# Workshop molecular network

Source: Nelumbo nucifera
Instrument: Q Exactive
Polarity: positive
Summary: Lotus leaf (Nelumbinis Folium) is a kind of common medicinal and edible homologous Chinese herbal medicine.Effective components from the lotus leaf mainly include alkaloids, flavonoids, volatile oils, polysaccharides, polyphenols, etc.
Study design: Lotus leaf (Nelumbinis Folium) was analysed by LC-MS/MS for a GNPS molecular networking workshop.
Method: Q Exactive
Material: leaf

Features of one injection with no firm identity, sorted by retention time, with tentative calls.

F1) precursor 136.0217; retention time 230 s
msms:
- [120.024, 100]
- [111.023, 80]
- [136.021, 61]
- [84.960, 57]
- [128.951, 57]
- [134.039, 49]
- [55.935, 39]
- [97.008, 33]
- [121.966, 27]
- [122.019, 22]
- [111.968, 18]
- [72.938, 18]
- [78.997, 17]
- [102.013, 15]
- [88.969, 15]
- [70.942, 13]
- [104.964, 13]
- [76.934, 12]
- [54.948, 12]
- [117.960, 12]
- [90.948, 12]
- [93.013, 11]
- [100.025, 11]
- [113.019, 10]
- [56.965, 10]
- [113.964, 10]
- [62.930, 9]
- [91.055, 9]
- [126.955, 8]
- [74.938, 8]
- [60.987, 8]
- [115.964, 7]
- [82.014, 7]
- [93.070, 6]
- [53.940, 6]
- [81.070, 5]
Not annotated.

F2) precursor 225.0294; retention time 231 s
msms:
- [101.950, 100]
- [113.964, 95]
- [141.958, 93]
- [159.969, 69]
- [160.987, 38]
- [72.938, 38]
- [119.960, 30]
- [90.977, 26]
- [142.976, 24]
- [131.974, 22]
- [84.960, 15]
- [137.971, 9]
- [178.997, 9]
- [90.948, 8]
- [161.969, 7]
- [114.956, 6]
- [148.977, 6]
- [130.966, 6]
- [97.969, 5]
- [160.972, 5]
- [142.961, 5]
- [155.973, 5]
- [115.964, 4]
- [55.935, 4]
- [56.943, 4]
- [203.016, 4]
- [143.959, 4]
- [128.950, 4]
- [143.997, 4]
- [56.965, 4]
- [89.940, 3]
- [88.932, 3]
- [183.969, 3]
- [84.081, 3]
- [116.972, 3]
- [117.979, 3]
Reads as inorganic or metal-containing ion.

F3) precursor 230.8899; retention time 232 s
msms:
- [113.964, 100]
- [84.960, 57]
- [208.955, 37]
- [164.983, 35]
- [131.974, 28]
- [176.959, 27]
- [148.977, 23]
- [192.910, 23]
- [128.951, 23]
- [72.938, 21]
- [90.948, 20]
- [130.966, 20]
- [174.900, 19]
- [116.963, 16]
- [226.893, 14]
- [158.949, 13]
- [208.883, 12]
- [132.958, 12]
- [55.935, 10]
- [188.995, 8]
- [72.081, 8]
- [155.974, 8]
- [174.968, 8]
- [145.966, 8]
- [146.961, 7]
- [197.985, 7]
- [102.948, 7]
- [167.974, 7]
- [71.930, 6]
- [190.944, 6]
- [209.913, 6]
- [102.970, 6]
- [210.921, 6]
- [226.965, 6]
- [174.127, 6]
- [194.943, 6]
Reads as inorganic or metal-containing ion.

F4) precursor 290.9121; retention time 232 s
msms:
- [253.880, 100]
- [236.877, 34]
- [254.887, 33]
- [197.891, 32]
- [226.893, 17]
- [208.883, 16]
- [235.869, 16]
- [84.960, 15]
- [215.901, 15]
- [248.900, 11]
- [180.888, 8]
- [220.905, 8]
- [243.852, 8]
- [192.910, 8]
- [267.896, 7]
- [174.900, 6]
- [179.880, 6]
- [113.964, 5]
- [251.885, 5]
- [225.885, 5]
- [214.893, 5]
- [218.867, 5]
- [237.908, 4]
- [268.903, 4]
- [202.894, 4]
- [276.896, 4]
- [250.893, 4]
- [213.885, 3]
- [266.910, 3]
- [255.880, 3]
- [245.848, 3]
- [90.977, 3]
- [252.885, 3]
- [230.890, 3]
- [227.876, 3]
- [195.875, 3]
Reads as inorganic or metal-containing ion.

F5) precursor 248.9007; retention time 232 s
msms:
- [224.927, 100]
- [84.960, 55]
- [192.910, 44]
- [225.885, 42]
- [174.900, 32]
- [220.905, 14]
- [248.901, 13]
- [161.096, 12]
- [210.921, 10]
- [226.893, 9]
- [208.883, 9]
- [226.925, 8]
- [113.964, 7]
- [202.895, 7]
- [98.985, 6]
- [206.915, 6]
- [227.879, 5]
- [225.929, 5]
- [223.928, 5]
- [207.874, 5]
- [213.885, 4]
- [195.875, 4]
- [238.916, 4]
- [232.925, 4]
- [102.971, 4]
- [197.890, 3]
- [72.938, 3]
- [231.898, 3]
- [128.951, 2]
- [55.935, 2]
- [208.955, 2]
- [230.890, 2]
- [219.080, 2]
Reads as inorganic or metal-containing ion.

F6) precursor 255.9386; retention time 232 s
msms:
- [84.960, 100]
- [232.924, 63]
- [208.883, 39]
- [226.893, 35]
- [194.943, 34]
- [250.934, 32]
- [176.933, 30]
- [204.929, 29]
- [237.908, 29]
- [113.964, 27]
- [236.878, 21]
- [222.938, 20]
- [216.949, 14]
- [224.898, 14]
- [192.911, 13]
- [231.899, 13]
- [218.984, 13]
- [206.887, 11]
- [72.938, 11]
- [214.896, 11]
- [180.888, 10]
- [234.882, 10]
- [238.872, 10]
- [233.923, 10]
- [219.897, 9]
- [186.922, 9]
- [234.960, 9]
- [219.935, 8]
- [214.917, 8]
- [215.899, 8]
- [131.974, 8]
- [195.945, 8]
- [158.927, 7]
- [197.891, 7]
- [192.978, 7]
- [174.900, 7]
Reads as inorganic or metal-containing ion.

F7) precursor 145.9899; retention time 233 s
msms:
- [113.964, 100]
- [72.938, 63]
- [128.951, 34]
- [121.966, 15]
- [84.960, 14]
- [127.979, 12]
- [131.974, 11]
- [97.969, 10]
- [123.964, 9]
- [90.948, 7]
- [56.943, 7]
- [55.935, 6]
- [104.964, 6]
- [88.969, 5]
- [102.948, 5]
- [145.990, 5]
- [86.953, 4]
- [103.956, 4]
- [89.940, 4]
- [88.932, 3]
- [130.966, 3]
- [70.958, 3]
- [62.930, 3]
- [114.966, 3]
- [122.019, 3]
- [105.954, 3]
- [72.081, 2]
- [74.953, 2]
Reads as inorganic or metal-containing ion.

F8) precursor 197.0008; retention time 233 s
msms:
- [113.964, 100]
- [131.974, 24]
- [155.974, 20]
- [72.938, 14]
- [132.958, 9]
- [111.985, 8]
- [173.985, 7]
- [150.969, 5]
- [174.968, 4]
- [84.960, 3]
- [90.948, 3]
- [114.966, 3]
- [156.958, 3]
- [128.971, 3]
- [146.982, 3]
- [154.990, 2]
Reads as inorganic or metal-containing ion.

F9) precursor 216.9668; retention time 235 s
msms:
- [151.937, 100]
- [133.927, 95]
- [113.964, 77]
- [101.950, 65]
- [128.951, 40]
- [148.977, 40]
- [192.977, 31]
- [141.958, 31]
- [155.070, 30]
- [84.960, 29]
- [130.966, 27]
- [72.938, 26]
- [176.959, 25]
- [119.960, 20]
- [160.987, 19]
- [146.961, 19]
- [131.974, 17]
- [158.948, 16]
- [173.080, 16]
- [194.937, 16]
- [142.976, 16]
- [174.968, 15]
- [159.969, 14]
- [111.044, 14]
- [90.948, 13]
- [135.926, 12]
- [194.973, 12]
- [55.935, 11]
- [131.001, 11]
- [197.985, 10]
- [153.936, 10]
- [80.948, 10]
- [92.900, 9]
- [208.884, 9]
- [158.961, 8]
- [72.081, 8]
Reads as inorganic or metal-containing ion.

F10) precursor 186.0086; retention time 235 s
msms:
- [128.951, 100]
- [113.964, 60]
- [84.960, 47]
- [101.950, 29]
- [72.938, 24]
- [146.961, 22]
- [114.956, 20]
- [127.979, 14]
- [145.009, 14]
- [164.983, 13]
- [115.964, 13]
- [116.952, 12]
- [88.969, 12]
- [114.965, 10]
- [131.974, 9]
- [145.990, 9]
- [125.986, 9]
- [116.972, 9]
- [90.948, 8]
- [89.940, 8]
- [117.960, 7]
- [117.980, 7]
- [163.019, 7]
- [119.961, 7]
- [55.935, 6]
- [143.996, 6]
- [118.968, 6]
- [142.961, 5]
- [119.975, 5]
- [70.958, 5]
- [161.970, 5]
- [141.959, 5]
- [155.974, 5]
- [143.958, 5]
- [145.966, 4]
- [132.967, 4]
Reads as inorganic or metal-containing ion.

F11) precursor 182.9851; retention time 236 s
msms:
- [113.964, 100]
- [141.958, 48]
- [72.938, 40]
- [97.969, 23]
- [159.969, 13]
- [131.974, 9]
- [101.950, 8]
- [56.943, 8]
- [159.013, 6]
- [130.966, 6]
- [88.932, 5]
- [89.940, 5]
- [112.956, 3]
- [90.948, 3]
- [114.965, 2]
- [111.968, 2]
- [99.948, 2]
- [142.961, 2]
Reads as inorganic or metal-containing ion.

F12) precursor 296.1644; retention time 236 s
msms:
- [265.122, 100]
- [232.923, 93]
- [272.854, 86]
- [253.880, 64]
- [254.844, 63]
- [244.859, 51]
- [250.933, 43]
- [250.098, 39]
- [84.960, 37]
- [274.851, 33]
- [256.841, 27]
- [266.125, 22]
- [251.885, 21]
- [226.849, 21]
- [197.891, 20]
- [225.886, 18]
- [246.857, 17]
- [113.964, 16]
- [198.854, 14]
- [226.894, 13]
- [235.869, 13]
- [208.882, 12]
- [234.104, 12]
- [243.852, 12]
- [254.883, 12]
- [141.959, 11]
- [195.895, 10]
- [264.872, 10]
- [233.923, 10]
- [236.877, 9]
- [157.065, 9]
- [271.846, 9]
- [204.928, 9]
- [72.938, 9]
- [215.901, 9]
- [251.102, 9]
The ion is C19H22NO2+. Some main peaks are unassigned, so the spectrum may be mixed.

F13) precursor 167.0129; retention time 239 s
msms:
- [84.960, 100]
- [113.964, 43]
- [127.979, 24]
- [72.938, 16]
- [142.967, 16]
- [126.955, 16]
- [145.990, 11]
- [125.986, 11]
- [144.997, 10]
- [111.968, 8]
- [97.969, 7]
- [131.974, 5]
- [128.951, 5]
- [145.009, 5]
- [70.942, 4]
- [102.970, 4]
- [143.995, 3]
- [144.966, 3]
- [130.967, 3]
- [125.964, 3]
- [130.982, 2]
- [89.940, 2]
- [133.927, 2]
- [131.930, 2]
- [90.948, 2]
Reads as inorganic or metal-containing ion.

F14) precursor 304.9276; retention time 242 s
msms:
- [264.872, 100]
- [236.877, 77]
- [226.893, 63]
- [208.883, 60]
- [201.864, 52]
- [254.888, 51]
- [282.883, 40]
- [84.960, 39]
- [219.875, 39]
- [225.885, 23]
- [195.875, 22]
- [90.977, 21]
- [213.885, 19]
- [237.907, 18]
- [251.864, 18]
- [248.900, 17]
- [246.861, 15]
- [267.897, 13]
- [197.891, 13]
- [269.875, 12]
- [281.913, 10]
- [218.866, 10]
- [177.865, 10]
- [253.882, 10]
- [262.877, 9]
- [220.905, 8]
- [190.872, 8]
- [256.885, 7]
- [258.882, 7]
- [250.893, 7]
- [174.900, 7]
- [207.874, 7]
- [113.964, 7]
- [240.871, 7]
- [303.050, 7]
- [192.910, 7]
Reads as inorganic or metal-containing ion.

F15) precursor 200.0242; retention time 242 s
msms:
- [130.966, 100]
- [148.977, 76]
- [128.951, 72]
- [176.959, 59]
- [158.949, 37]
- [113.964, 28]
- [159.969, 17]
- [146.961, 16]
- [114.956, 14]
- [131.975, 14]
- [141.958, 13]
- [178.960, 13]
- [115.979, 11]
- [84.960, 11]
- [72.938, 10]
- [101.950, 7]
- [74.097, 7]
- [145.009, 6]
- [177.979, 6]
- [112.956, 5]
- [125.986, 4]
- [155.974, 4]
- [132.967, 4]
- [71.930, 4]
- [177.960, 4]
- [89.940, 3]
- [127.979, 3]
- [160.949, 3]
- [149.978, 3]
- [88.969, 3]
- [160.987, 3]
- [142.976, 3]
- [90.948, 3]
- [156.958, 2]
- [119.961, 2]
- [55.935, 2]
Reads as inorganic or metal-containing ion.
